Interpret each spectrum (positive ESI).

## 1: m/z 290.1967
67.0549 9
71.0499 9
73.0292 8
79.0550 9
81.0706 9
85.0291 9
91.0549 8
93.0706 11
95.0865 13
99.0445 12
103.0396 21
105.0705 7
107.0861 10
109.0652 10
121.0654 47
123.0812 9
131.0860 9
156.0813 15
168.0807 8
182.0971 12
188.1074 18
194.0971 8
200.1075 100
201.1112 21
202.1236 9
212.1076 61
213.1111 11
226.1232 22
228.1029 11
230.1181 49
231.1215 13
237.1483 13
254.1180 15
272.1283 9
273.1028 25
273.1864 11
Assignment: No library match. No formula scored well. Low-mass fragments fit 103.0396 C4H7O3+, 99.0445 C5H7O2+, 95.0865 C7H11+, 85.0291 C4H5O2+, 81.0706 C6H9+, 79.0550 C6H7+, 73.0292 C3H5O2+, 71.0499 C4H7O+, 67.0549 C5H7+. RT = 600 s

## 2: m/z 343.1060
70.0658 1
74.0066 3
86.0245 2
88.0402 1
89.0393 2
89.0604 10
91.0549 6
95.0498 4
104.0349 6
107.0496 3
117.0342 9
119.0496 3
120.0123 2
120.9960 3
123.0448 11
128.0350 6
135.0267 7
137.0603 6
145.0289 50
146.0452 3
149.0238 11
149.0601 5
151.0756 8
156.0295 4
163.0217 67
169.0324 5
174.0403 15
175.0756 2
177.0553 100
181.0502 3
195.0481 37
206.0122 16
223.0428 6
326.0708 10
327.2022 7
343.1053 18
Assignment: Ion C16H20KN2O4+, likely [M+K]+ of C16H20N2O4; structure open. Another ion of the same compound would help confirm this. Confidence 0.85. RT = 601 s.
Annotated peaks: m/z 343.1053 precursor; m/z 177.0553 C10H9O3+; m/z 156.0295 C6H6NO4+; m/z 151.0756 C9H11O2+; m/z 149.0601 C9H9O2+; m/z 149.0238 C8H5O3+; m/z 145.0289 C9H5O2+; m/z 137.0603 C8H9O2+; m/z 128.0350 C5H6NO3+; m/z 123.0448 C7H7O2+; m/z 117.0342 C8H5O+; m/z 104.0349 C3H6NO3+; m/z 91.0549 C7H7+

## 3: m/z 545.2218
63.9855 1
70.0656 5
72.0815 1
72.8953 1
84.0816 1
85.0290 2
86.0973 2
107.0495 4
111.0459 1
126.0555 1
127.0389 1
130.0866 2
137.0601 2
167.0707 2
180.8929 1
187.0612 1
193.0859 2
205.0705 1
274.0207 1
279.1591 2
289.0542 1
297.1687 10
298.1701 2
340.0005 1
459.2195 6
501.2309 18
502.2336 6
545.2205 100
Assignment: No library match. No formula scored well. Low-mass fragments fit 130.0866 C6H12NO2+, 126.0555 C6H8NO2+, 107.0495 C7H7O+, 86.0973 C5H12N+, 85.0290 C4H5O2+, 84.0816 C5H10N+, 72.0815 C4H10N+, 70.0656 C4H8N+. RT = 601 s

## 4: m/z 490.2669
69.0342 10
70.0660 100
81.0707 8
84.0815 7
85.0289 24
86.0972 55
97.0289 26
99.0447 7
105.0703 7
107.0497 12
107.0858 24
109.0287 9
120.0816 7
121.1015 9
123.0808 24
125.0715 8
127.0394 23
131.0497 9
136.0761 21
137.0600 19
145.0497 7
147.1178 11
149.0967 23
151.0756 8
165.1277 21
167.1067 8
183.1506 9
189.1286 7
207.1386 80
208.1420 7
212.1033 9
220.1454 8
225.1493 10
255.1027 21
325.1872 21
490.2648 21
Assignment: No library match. Tentative formulas, best first: C23H40NO10+, score 0.25. Low-mass fragments fit 149.0967 C10H13O+, 147.1178 C11H15+, 136.0761 C8H10NO+, 127.0394 C6H7O3+, 125.0715 C6H9N2O+, 123.0808 C8H11O+, 121.1015 C9H13+, 120.0816 C8H10N+, 109.0287 C6H5O2+, 107.0858 C8H11+, 107.0497 C7H7O+, 105.0703 C8H9+, 99.0447 C5H7O2+, 97.0289 C5H5O2+, 86.0972 C5H12N+, 85.0289 C4H5O2+, 84.0815 C5H10N+, 81.0707 C6H9+, 70.0660 C4H8N+, 69.0342 C4H5O+. RT = 601 s

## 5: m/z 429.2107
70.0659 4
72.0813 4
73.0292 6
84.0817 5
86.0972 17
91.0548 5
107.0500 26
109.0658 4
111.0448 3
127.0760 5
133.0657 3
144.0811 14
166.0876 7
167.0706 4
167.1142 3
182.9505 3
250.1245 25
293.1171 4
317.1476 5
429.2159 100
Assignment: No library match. No formula scored well. Low-mass fragments fit 166.0876 C9H12NO2+, 144.0811 C10H10N+, 127.0760 C7H11O2+, 111.0448 C6H7O2+, 109.0658 C7H9O+, 107.0500 C7H7O+, 91.0548 C7H7+, 86.0972 C5H12N+, 84.0817 C5H10N+, 73.0292 C3H5O2+, 72.0813 C4H10N+, 70.0659 C4H8N+. RT = 602 s

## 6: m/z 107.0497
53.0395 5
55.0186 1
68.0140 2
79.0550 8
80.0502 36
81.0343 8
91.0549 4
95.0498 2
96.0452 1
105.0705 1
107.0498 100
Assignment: The ion is C7H7O+. RT = 602 s

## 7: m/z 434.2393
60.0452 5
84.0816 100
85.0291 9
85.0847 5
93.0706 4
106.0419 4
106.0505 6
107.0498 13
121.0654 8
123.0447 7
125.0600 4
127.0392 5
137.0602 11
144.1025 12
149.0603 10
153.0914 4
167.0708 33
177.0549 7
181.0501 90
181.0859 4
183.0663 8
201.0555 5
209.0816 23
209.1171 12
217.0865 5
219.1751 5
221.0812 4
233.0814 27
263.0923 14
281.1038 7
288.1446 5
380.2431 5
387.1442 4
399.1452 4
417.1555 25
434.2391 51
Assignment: Best ion formula, uncertain: C20H36NO9+. Another ion of the same compound would help confirm this. Confidence 0.57. RT = 603 s.
Annotated peaks: m/z 434.2391 precursor; m/z 233.0814 C13H13O4+; m/z 219.1751 C15H23O+; m/z 217.0865 C13H13O3+; m/z 209.0816 C11H13O4+; m/z 201.0555 C12H9O3+; m/z 183.0663 C9H11O4+; m/z 181.0501 C9H9O4+; m/z 177.0549 C10H9O3+; m/z 167.0708 C9H11O3+; m/z 153.0914 C9H13O2+; m/z 149.0603 C9H9O2+; m/z 144.1025 C7H14NO2+; m/z 137.0602 C8H9O2+; m/z 127.0392 C6H7O3+; m/z 125.0600 C7H9O2+; m/z 123.0447 C7H7O2+; m/z 121.0654 C8H9O+; m/z 107.0498 C7H7O+; m/z 106.0505 C3H8NO3+; m/z 93.0706 C7H9+; m/z 85.0291 C4H5O2+; m/z 84.0816 C5H10N+; m/z 60.0452 C2H6NO+

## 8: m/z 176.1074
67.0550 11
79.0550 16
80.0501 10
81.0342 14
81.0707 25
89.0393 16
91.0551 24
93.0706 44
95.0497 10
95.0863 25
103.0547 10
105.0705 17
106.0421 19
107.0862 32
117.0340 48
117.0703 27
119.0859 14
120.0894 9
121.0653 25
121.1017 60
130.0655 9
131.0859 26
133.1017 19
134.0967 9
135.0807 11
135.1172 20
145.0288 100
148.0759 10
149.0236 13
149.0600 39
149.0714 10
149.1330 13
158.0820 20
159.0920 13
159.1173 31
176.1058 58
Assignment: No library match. No formula scored well. Neutral losses: HNCO to 133.1017, CH3NO to 131.0859, C3H9N to 117.0340. Low-mass fragments fit 135.0807 C9H11O+, 134.0967 C9H12N+, 133.1017 C10H13+, 131.0859 C10H11+, 130.0655 C9H8N+, 121.1017 C9H13+, 121.0653 C8H9O+, 119.0859 C9H11+, 117.0703 C9H9+, 107.0862 C8H11+, 105.0705 C8H9+, 103.0547 C8H7+, 95.0863 C7H11+, 95.0497 C6H7O+, 93.0706 C7H9+, 91.0551 C7H7+, 89.0393 C7H5+, 81.0707 C6H9+, 81.0342 C5H5O+, 80.0501 C5H6N+, 79.0550 C6H7+, 67.0550 C5H7+. RT = 604 s

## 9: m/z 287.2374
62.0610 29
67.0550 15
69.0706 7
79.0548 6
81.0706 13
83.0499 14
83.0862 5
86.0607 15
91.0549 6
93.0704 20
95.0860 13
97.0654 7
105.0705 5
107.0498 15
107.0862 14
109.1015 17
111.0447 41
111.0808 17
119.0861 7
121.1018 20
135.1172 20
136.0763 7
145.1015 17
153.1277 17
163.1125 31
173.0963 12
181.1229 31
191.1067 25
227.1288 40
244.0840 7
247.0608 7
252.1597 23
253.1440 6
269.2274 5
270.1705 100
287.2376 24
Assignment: The ion is C20H31O+. Some main peaks are unassigned, so the spectrum may be mixed. RT = 604 s

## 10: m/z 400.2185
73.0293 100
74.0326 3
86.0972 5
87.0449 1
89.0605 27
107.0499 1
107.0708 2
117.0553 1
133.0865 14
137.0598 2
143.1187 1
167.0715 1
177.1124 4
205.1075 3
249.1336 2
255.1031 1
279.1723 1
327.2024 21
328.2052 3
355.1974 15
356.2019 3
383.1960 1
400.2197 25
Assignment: Best ion formula, uncertain: C16H34NO10+. Confidence 0.65. RT = 605 s.
Ranked candidates for C16H30O10 [M+NH4]+: O=C(O)CCOCCOCCOCCOCCOCCOCCC(=O)O: 38%; O=COCCOCCOCCOCCOCCOCCOCCOC=O (in silico): 3%; other: 59%
Annotated peaks: m/z 400.2197 precursor; m/z 355.1974 C15H31O9+ loss of CH3NO; m/z 327.2024 C14H31O8+ loss of C2H3NO2; m/z 133.0865 C6H13O3+; m/z 89.0605 C4H9O2+; m/z 73.0293 C3H5O2+

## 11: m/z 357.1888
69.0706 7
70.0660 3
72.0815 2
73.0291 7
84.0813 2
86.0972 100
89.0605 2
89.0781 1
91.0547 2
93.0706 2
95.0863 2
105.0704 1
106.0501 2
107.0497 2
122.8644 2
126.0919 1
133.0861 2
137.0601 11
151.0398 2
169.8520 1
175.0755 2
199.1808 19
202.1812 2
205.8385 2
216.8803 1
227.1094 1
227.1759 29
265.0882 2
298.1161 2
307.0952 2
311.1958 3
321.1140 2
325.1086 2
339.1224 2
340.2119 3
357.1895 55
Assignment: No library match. No formula scored well. Low-mass fragments fit 86.0972 C5H12N+, 73.0291 C3H5O2+, 69.0706 C5H9+. RT = 605 s

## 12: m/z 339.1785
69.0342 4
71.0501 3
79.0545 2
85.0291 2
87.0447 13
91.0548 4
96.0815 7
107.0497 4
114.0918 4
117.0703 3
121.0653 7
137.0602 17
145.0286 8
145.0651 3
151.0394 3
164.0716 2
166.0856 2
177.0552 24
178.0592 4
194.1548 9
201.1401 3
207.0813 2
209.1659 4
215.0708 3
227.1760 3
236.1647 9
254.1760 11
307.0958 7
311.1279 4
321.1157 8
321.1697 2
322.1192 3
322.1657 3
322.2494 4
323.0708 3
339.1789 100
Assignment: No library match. No formula scored well. Low-mass fragments fit 145.0651 C10H9O+, 121.0653 C8H9O+, 117.0703 C9H9+, 114.0918 C6H12NO+, 107.0497 C7H7O+, 96.0815 C6H10N+, 91.0548 C7H7+, 87.0447 C4H7O2+, 85.0291 C4H5O2+, 79.0545 C6H7+, 69.0342 C4H5O+. RT = 606 s

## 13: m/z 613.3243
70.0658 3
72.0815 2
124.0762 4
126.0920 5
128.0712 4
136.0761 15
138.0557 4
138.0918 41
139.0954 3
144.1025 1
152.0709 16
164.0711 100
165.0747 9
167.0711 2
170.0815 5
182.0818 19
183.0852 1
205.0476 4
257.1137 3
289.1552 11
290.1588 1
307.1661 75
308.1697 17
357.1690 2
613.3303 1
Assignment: Possibly a dimer of the ion at 307.1661. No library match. No formula scored well. Low-mass fragments fit 152.0709 C8H10NO2+, 138.0918 C8H12NO+, 136.0761 C8H10NO+. RT = 606 s

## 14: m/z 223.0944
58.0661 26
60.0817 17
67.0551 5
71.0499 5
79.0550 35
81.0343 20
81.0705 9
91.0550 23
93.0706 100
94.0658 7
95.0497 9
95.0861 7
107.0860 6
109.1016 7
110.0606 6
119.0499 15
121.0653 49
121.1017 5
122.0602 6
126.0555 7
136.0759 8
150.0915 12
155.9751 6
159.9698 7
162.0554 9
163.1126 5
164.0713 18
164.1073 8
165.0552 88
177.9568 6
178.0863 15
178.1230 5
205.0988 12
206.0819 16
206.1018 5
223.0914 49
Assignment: Best ion formula, uncertain: C10H16NaO4+. Confidence 0.65. RT = 606 s.
Annotated peaks: m/z 121.1017 C9H13+; m/z 121.0653 C8H9O+; m/z 119.0499 C8H7O+; m/z 109.1016 C8H13+; m/z 107.0860 C8H11+; m/z 95.0861 C7H11+; m/z 95.0497 C6H7O+; m/z 93.0706 C7H9+; m/z 91.0550 C7H7+; m/z 81.0705 C6H9+; m/z 81.0343 C5H5O+; m/z 79.0550 C6H7+; m/z 71.0499 C4H7O+; m/z 67.0551 C5H7+

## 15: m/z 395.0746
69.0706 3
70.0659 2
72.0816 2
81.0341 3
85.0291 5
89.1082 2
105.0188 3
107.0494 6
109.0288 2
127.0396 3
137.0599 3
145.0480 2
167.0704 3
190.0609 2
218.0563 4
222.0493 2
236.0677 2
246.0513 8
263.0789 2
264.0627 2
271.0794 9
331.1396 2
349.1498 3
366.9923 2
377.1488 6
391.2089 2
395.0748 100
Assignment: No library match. No formula scored well. Low-mass fragments fit 127.0396 C6H7O3+, 109.0288 C6H5O2+, 107.0494 C7H7O+, 105.0188 C3H5O4+, 89.1082 C4H13N2+, 85.0291 C4H5O2+, 81.0341 C5H5O+, 72.0816 C4H10N+, 70.0659 C4H8N+, 69.0706 C5H9+. RT = 607 s

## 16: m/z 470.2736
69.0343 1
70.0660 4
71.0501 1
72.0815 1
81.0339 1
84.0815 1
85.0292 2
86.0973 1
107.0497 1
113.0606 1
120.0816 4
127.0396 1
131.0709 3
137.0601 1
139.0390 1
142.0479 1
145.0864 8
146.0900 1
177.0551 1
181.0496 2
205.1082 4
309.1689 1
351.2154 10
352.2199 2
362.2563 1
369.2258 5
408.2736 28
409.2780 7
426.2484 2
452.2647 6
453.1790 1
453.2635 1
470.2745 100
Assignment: Ion C22H41NNaO8+, likely [M+Na]+ of C22H41NO8; structure open. Confidence 0.82. RT = 607 s.
Annotated peaks: m/z 470.2745 precursor; m/z 452.2647 C22H39NNaO7+ loss of H2O; m/z 426.2484 C20H37NNaO7+ loss of C2H4O; m/z 408.2736 C21H39NNaO5+ loss of CH2O3; m/z 369.2258 C18H34NaO6+; m/z 351.2154 C18H32NaO5+; m/z 205.1082 C9H17O5+; m/z 181.0496 C9H9O4+; m/z 145.0864 C7H13O3+; m/z 131.0709 C6H11O3+; m/z 120.0816 C8H10N+; m/z 85.0292 C4H5O2+; m/z 70.0660 C4H8N+

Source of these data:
Organism or sample type: Cyrtopodium glutiniferum
Instrument: Q Exactive Plus
Preparation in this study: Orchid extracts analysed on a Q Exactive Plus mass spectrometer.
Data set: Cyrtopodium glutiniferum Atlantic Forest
